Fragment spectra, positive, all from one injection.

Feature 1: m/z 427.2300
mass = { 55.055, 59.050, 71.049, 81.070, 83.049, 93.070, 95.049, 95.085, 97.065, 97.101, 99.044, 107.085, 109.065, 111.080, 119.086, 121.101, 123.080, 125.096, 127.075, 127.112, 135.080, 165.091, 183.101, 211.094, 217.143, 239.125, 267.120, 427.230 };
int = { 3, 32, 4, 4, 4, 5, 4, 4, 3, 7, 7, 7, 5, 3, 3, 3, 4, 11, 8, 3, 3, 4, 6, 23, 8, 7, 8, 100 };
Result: Ion formula probably C20H36NaO8+. RT = 2.9 min.
Peaks: 55.055 C4H7+; 59.050 C3H7O+; 71.049 C4H7O+; 81.070 C6H9+; 83.049 C5H7O+; 93.070 C7H9+; 95.049 C6H7O+; 95.085 C7H11+; 97.065 C6H9O+; 97.101 C7H13+; 99.044 C5H7O2+; 107.085 C8H11+; 109.065 C7H9O+; 111.080 C7H11O+; 119.086 C9H11+; 127.075 C7H11O2+; 127.112 C8H15O+; 165.091 C10H13O2+; 183.101 C10H15O3+; 211.094 C9H16NaO4+; 217.143 C11H21O4+; 239.125 C11H20NaO4+ (C9H16O4 lost); 267.120 C12H20NaO5+ (C8H16O3 lost); 427.230 precursor

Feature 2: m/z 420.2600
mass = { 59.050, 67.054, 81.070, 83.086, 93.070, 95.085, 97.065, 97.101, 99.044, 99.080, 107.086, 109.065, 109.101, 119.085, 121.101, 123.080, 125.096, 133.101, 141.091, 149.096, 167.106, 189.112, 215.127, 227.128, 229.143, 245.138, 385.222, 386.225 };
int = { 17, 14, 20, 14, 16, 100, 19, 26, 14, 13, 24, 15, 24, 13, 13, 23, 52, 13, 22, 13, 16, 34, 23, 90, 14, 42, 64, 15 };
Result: Ion formula probably C20H38NO8+. RT = 3.0 min.
Peaks: 59.050 C3H7O+; 67.054 C5H7+; 81.070 C6H9+; 83.086 C6H11+; 93.070 C7H9+; 95.085 C7H11+; 97.065 C6H9O+; 97.101 C7H13+; 99.044 C5H7O2+; 99.080 C6H11O+; 107.086 C8H11+; 109.065 C7H9O+; 109.101 C8H13+; 119.085 C9H11+; 141.091 C8H13O2+; 167.106 C10H15O2+; 189.112 C9H17O4+; 215.127 C11H19O4+; 227.128 C12H19O4+ (C8H19NO4 lost); 229.143 C12H21O4+ (C8H17NO4 lost); 245.138 C12H21O5+ (C8H17NO3 lost); 385.222 C20H33O7+ (H2O + NH3 lost)

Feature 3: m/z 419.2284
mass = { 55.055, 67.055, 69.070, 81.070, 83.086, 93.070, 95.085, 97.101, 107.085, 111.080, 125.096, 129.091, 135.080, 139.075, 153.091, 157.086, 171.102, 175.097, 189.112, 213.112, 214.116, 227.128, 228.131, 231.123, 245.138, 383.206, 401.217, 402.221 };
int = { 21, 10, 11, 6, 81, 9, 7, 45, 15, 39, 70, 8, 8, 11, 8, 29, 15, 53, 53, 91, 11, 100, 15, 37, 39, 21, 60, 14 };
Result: Ion formula probably C20H35O9+. RT = 2.9 min.
Peaks: 55.055 C4H7+; 67.055 C5H7+; 69.070 C5H9+; 81.070 C6H9+; 83.086 C6H11+; 93.070 C7H9+; 95.085 C7H11+; 97.101 C7H13+; 107.085 C8H11+; 111.080 C7H11O+; 129.091 C7H13O2+; 139.075 C8H11O2+; 153.091 C9H13O2+; 157.086 C8H13O3+; 171.102 C9H15O3+; 175.097 C8H15O4+; 189.112 C9H17O4+; 213.112 C11H17O4+; 227.128 C12H19O4+ (C8H16O5 lost); 231.123 C11H19O5+ (C9H16O4 lost); 245.138 C12H21O5+ (C8H14O4 lost); 383.206 C20H31O7+ (2 H2O lost); 401.217 C20H33O8+ (H2O lost)

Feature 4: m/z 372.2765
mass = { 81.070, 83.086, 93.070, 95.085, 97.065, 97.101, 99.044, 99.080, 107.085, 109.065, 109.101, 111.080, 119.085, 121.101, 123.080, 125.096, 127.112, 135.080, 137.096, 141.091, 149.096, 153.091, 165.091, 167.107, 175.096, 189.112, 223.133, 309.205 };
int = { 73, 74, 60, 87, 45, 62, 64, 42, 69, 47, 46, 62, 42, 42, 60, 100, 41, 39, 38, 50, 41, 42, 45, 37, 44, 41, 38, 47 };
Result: C20H38NO5+; most likely C20H34O5 as [M+NH4]+. No structure assigned. A better scan would help confirm this. Confidence 0.77. RT = 2.9 min.
Peaks: 81.070 C6H9+; 83.086 C6H11+; 93.070 C7H9+; 95.085 C7H11+; 97.065 C6H9O+; 97.101 C7H13+; 99.044 C5H7O2+; 99.080 C6H11O+; 107.085 C8H11+; 109.065 C7H9O+; 109.101 C8H13+; 111.080 C7H11O+; 119.085 C9H11+; 127.112 C8H15O+; 137.096 C9H13O+; 141.091 C8H13O2+; 153.091 C9H13O2+; 165.091 C10H13O2+; 167.107 C10H15O2+; 175.096 C8H15O4+ (C12H23NO lost); 189.112 C9H17O4+ (C11H21NO lost); 309.205 C18H29O4+ (C2H9NO lost)

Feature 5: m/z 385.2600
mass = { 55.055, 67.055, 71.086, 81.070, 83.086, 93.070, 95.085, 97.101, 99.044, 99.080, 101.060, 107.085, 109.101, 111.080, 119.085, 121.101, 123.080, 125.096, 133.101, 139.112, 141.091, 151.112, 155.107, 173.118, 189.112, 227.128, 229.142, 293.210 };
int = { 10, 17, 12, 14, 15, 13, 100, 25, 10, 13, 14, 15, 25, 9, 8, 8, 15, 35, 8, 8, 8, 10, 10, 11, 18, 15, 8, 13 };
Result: Ion formula probably C21H37O6+. Confidence 0.74. RT = 3.0 min.
Peaks: 55.055 C4H7+; 67.055 C5H7+; 71.086 C5H11+; 81.070 C6H9+; 83.086 C6H11+; 93.070 C7H9+; 95.085 C7H11+; 97.101 C7H13+; 99.044 C5H7O2+; 99.080 C6H11O+; 101.060 C5H9O2+; 107.085 C8H11+; 109.101 C8H13+; 111.080 C7H11O+; 119.085 C9H11+; 139.112 C9H15O+; 141.091 C8H13O2+; 151.112 C10H15O+; 155.107 C9H15O2+; 173.118 C9H17O3+; 189.112 C9H17O4+ (C12H20O2 lost); 227.128 C12H19O4+ (C9H18O2 lost); 229.142 C12H21O4+ (C9H16O2 lost); 293.210 C18H29O3+ (C3H8O3 lost)

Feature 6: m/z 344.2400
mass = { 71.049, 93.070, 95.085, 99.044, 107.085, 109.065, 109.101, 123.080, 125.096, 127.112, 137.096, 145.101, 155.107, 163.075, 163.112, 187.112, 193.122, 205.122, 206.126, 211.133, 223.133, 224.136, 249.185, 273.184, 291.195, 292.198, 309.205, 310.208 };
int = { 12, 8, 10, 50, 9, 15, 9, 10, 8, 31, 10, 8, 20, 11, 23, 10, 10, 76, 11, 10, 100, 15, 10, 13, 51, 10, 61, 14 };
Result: C18H34NO5+; most likely C18H30O5 as [M+NH4]+. No structure assigned. A better scan would help confirm this. Confidence 0.77. RT = 2.9 min.
Peaks: 71.049 C4H7O+; 93.070 C7H9+; 95.085 C7H11+; 99.044 C5H7O2+; 107.085 C8H11+; 109.065 C7H9O+; 109.101 C8H13+; 127.112 C8H15O+; 137.096 C9H13O+; 145.101 C11H13+ (C7H21NO5 lost); 155.107 C9H15O2+ (C9H19NO3 lost); 163.075 C10H11O2+ (C8H23NO3 lost); 163.112 C11H15O+ (C7H19NO4 lost); 187.112 C13H15O+ (C5H19NO4 lost); 211.133 C12H19O3+ (C6H15NO2 lost); 249.185 C16H25O2+ (C2H9NO3 lost); 273.184 C18H25O2+ (H9NO3 lost); 291.195 C18H27O3+ (2 H2O + NH3 lost); 309.205 C18H29O4+ (H2O + NH3 lost)

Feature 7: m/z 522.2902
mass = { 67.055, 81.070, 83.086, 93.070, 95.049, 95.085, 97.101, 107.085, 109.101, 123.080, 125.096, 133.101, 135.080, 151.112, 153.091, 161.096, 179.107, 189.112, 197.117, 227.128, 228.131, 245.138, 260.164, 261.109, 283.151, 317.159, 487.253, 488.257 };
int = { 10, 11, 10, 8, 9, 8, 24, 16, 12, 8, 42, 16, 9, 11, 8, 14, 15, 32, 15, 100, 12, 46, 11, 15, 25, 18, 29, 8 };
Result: Ion formula probably C24H44NO11+. RT = 2.9 min.
Peaks: 67.055 C5H7+; 81.070 C6H9+; 83.086 C6H11+; 93.070 C7H9+; 95.049 C6H7O+; 95.085 C7H11+; 97.101 C7H13+; 107.085 C8H11+; 109.101 C8H13+; 151.112 C10H15O+; 153.091 C9H13O2+; 161.096 C11H13O+; 179.107 C11H15O2+; 189.112 C9H17O4+; 197.117 C11H17O3+; 227.128 C12H19O4+; 245.138 C12H21O5+; 260.164 C16H22NO2+; 317.159 C15H25O7+; 487.253 C24H39O10+ (H2O + NH3 lost)

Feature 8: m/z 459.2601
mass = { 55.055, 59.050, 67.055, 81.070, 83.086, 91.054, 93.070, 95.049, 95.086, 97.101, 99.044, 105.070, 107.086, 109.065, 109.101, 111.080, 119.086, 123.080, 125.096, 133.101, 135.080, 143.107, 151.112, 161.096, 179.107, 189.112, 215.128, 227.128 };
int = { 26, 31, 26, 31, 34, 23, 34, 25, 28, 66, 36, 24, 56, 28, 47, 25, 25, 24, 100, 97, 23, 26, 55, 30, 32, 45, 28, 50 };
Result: Ion formula probably C23H39O9+. Confidence 0.83. RT = 2.9 min.
Peaks: 55.055 C4H7+; 59.050 C3H7O+; 67.055 C5H7+; 81.070 C6H9+; 83.086 C6H11+; 91.054 C7H7+; 93.070 C7H9+; 95.049 C6H7O+; 95.086 C7H11+; 97.101 C7H13+; 99.044 C5H7O2+; 105.070 C8H9+; 107.086 C8H11+; 109.065 C7H9O+; 109.101 C8H13+; 111.080 C7H11O+; 119.086 C9H11+; 143.107 C8H15O2+; 151.112 C10H15O+; 161.096 C11H13O+; 179.107 C11H15O2+; 189.112 C9H17O4+; 215.128 C11H19O4+; 227.128 C12H19O4+

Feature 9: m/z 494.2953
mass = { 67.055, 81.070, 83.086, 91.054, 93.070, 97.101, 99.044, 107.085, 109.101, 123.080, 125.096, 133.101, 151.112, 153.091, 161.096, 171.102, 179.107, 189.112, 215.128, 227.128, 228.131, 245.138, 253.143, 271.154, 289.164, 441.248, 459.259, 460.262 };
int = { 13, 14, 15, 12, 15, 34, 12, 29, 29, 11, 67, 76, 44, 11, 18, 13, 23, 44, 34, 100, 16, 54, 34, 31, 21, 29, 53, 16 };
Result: Ion formula probably C23H44NO10+. RT = 2.9 min.
Peaks: 67.055 C5H7+; 81.070 C6H9+; 83.086 C6H11+; 91.054 C7H7+; 93.070 C7H9+; 97.101 C7H13+; 99.044 C5H7O2+; 107.085 C8H11+; 109.101 C8H13+; 151.112 C10H15O+; 153.091 C9H13O2+; 161.096 C11H13O+; 171.102 C9H15O3+; 179.107 C11H15O2+; 189.112 C9H17O4+; 215.128 C11H19O4+; 227.128 C12H19O4+; 245.138 C12H21O5+; 253.143 C14H21O4+; 271.154 C14H23O5+; 289.164 C14H25O6+; 441.248 C23H37O8+ (2 H2O + NH3 lost); 459.259 C23H39O9+ (H2O + NH3 lost)

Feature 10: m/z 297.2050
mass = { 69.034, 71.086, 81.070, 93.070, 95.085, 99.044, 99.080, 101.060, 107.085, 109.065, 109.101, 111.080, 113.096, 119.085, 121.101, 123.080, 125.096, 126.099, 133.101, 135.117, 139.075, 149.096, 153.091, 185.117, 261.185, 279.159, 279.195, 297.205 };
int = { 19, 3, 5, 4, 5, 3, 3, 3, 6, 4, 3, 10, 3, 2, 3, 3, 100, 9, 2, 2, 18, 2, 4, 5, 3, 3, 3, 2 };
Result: Ion formula probably C17H29O4+. Confidence 0.81. RT = 3.0 min.
Peaks: 69.034 C4H5O+; 81.070 C6H9+; 95.085 C7H11+; 107.085 C8H11+ (C9H18O4 lost); 109.065 C7H9O+ (C10H20O3 lost); 111.080 C7H11O+ (C10H18O3 lost); 139.075 C8H11O2+ (C9H18O2 lost); 185.117 C10H17O3+ (C7H12O lost); 297.205 precursor

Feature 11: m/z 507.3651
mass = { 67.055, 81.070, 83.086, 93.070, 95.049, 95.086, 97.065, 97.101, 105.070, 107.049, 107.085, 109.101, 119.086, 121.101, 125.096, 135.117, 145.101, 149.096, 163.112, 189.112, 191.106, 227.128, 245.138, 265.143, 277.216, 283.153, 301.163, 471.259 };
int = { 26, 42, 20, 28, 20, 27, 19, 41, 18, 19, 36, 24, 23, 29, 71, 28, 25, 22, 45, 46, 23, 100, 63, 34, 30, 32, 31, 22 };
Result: C30H51O6+; most likely C30H50O6 as [M+H]+. No structure assigned. A better scan would help confirm this. Confidence 0.72. RT = 2.9 min.
Peaks: 67.055 C5H7+; 81.070 C6H9+; 83.086 C6H11+; 93.070 C7H9+; 95.049 C6H7O+; 95.086 C7H11+; 97.065 C6H9O+; 97.101 C7H13+; 105.070 C8H9+; 107.049 C7H7O+; 107.085 C8H11+; 109.101 C8H13+; 119.086 C9H11+; 135.117 C10H15+; 145.101 C11H13+; 163.112 C11H15O+; 189.112 C9H17O4+; 191.106 C12H15O2+; 227.128 C12H19O4+; 245.138 C12H21O5+; 265.143 C15H21O4+; 277.216 C18H29O2+; 283.153 C15H23O5+; 301.163 C15H25O6+

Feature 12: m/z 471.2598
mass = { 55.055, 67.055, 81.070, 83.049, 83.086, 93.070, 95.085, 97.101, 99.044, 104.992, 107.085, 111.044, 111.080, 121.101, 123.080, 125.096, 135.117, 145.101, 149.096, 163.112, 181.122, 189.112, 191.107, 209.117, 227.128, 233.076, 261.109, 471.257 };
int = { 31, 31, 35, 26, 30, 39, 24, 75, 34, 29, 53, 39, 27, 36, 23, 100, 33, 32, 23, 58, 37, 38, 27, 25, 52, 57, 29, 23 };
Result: Ion formula probably C24H39O9+. Confidence 0.88. RT = 3.0 min.
Peaks: 55.055 C4H7+; 67.055 C5H7+; 81.070 C6H9+; 83.049 C5H7O+; 83.086 C6H11+; 93.070 C7H9+; 95.085 C7H11+; 97.101 C7H13+; 99.044 C5H7O2+; 107.085 C8H11+; 111.044 C6H7O2+; 111.080 C7H11O+; 135.117 C10H15+; 145.101 C11H13+; 163.112 C11H15O+; 181.122 C11H17O2+; 189.112 C9H17O4+; 191.107 C12H15O2+; 209.117 C12H17O3+; 227.128 C12H19O4+; 471.257 precursor

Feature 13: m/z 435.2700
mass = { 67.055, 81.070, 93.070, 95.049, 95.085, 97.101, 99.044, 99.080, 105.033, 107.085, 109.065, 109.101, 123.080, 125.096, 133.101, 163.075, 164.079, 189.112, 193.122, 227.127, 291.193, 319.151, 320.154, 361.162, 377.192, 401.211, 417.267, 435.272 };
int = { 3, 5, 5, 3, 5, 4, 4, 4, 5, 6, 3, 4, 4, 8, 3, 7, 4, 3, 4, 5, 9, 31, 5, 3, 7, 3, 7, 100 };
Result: Ion formula probably C25H39O6+. The call may need more than this one scan. Confidence 0.54. RT = 2.9 min.
Peaks: 67.055 C5H7+; 81.070 C6H9+; 93.070 C7H9+; 95.049 C6H7O+; 95.085 C7H11+; 97.101 C7H13+; 99.044 C5H7O2+; 99.080 C6H11O+; 105.033 C7H5O+; 107.085 C8H11+; 109.065 C7H9O+; 109.101 C8H13+; 163.075 C10H11O2+; 189.112 C9H17O4+; 193.122 C12H17O2+; 227.127 C12H19O4+; 291.193 C18H27O3+ (C7H12O3 lost); 319.151 C18H23O5+ (C7H16O lost); 377.192 C21H29O6+ (C4H10 lost); 417.267 C25H37O5+ (H2O lost); 435.272 precursor

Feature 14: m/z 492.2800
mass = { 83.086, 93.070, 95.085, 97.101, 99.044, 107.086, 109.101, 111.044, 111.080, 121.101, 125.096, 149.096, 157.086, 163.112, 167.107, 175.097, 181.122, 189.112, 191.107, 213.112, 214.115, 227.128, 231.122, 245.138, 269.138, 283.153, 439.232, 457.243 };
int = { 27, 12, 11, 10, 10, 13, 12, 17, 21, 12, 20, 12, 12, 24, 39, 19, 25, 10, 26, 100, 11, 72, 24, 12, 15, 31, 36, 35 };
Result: Ion formula probably C23H42NO10+. RT = 2.9 min.
Peaks: 83.086 C6H11+; 93.070 C7H9+; 95.085 C7H11+; 97.101 C7H13+; 99.044 C5H7O2+; 107.086 C8H11+; 109.101 C8H13+; 111.044 C6H7O2+; 111.080 C7H11O+; 157.086 C8H13O3+; 163.112 C11H15O+; 167.107 C10H15O2+; 175.097 C8H15O4+; 181.122 C11H17O2+; 189.112 C9H17O4+; 191.107 C12H15O2+; 213.112 C11H17O4+; 227.128 C12H19O4+; 231.122 C11H19O5+; 245.138 C12H21O5+; 269.138 C14H21O5+; 283.153 C15H23O5+; 439.232 C23H35O8+ (2 H2O + NH3 lost); 457.243 C23H37O9+ (H2O + NH3 lost)

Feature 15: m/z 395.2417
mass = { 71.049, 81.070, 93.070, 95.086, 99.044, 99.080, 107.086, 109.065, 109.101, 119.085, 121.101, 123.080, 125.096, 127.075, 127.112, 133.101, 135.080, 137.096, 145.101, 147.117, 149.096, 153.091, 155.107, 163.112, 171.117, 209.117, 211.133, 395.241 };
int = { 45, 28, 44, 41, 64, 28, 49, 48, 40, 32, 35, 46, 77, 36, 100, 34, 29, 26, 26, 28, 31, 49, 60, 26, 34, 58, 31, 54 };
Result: Ion formula probably C22H35O6+. Confidence 0.67. RT = 3.0 min.
Peaks: 71.049 C4H7O+; 81.070 C6H9+; 93.070 C7H9+; 95.086 C7H11+; 99.044 C5H7O2+; 99.080 C6H11O+; 107.086 C8H11+; 109.065 C7H9O+; 109.101 C8H13+; 119.085 C9H11+; 127.075 C7H11O2+; 127.112 C8H15O+; 137.096 C9H13O+; 145.101 C11H13+; 147.117 C11H15+; 153.091 C9H13O2+; 155.107 C9H15O2+; 163.112 C11H15O+; 171.117 C13H15+; 209.117 C12H17O3+ (C10H18O3 lost); 211.133 C12H19O3+ (C10H16O3 lost); 395.241 precursor

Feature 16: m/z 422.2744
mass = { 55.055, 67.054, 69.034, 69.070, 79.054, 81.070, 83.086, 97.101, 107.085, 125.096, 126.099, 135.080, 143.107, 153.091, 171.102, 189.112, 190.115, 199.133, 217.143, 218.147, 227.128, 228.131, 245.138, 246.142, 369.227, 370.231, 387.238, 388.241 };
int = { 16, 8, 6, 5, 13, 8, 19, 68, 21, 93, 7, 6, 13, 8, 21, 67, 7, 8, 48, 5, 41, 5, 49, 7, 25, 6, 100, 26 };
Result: Ion formula probably C20H40NO8+. RT = 2.9 min.
Peaks: 55.055 C4H7+; 67.054 C5H7+; 69.034 C4H5O+; 69.070 C5H9+; 79.054 C6H7+; 81.070 C6H9+; 83.086 C6H11+; 97.101 C7H13+; 107.085 C8H11+; 143.107 C8H15O2+; 153.091 C9H13O2+; 171.102 C9H15O3+; 189.112 C9H17O4+; 199.133 C11H19O3+; 217.143 C11H21O4+; 227.128 C12H19O4+ (C8H21NO4 lost); 245.138 C12H21O5+ (C8H19NO3 lost); 369.227 C20H33O6+ (2 H2O + NH3 lost); 387.238 C20H35O7+ (H2O + NH3 lost)

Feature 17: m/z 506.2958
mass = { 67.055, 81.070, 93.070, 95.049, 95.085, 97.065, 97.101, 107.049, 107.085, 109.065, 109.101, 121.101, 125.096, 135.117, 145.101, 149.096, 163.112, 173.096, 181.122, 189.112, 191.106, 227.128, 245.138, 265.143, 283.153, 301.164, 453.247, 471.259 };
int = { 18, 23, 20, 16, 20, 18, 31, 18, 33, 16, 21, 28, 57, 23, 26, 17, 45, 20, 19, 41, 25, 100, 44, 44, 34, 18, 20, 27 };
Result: Ion formula probably C24H44NO10+. RT = 2.9 min.
Peaks: 67.055 C5H7+; 81.070 C6H9+; 93.070 C7H9+; 95.049 C6H7O+; 95.085 C7H11+; 97.065 C6H9O+; 97.101 C7H13+; 107.049 C7H7O+; 107.085 C8H11+; 109.065 C7H9O+; 109.101 C8H13+; 135.117 C10H15+; 145.101 C11H13+; 163.112 C11H15O+; 173.096 C12H13O+; 181.122 C11H17O2+; 189.112 C9H17O4+; 191.106 C12H15O2+; 227.128 C12H19O4+; 245.138 C12H21O5+; 265.143 C15H21O4+; 283.153 C15H23O5+; 301.164 C15H25O6+; 453.247 C24H37O8+ (2 H2O + NH3 lost); 471.259 C24H39O9+ (H2O + NH3 lost)

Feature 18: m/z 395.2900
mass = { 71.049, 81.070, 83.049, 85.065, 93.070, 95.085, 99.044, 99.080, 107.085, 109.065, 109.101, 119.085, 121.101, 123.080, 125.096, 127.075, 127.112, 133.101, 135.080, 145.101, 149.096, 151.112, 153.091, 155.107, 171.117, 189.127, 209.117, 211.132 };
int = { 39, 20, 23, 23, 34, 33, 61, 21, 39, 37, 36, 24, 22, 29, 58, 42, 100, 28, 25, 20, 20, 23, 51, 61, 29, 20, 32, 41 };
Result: Fragments with one fitting formula: 145.101 C11H13+, 119.085 C9H11+, 109.101 C8H13+, 107.085 C8H11+, 95.085 C7H11+, 93.070 C7H9+, 81.070 C6H9+. Ranked ion formulas (unconfirmed): C22H39N2O4+ (100% of fragment height). RT = 3.0 min

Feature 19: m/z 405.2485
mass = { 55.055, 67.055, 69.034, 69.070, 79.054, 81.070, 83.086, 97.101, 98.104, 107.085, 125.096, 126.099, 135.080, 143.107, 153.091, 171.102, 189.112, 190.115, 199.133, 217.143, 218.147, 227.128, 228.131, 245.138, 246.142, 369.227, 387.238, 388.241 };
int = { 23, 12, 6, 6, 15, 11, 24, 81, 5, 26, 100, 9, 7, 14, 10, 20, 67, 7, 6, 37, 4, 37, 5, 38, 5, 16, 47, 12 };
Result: Ion formula probably C20H37O8+. RT = 2.9 min.
Peaks: 55.055 C4H7+; 67.055 C5H7+; 69.034 C4H5O+; 69.070 C5H9+; 79.054 C6H7+; 81.070 C6H9+; 83.086 C6H11+; 97.101 C7H13+; 107.085 C8H11+; 143.107 C8H15O2+; 153.091 C9H13O2+; 171.102 C9H15O3+; 189.112 C9H17O4+; 199.133 C11H19O3+; 217.143 C11H21O4+ (C9H16O4 lost); 227.128 C12H19O4+ (C8H18O4 lost); 245.138 C12H21O5+ (C8H16O3 lost); 369.227 C20H33O6+ (2 H2O lost); 387.238 C20H35O7+ (H2O lost)

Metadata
Organism or sample type: Homo sapiens
Mass spectrometer: Q Exactive
Study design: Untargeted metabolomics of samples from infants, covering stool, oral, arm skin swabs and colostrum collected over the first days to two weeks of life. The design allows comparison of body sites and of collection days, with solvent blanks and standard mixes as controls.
Run details: material: oral cavity swab; time: day 3; method: C18 reverse phase, positive ESI, Q Exactive; extract: ethanol-water (9:1)
Keywords: SEED, untargeted metabolomics, fecal
Repository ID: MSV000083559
